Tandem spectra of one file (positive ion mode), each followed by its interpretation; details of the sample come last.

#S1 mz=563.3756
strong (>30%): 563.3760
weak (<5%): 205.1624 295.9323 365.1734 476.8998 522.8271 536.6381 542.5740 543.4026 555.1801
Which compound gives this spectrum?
Ion formula C27H56NaO10+; adduct and structure open. This ion alone may not settle the call. Retention time: 282 s.

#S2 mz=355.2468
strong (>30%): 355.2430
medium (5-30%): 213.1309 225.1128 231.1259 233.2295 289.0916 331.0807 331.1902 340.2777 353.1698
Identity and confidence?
Tentative composition C18H36NaO5+. This ion alone may not settle the call. Retention time: 284 s.

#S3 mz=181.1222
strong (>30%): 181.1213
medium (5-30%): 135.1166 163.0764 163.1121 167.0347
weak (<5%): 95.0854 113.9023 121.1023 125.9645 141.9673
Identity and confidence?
C11H17O2+; most likely C11H16O2 as [M+H]+. No structure assigned. Retention time: 249 s.

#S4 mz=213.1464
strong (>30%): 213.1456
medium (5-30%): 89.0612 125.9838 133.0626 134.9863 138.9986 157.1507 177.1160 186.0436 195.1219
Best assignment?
Tentative composition C10H22NaO3+. This ion alone may not settle the call. Retention time: 234 s.

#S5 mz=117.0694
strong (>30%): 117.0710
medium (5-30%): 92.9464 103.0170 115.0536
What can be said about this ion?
Tentative composition C9H9+. This scan alone may not settle the call. Retention time: 220 s.

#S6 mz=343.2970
strong (>30%): 240.2318 [C15H30NO+ (loss of C4H9NO2)]
medium (5-30%): 154.9440 159.0401 189.8975 232.1031 241.2358 244.1405 249.0397 327.1935 341.1004
Which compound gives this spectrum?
Tentative composition C19H39N2O3+. Estimated probability 0.60. Retention time: 278 s.

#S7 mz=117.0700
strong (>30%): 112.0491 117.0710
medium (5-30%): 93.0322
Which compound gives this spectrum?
Ion formula C9H9+; adduct and structure open. This scan alone may not settle the call. Retention time: 196 s.

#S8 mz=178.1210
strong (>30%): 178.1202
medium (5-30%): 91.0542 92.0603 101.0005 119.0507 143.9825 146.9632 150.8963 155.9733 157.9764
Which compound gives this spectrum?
Tentative composition C9H17NNaO+. This scan alone may not settle the call. Retention time: 152 s.

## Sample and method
Instrument: maXis
Study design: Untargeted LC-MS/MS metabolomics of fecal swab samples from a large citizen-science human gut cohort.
Run details: run type: blank
Title: AmericanGut3K dataset
Keywords: Fecal
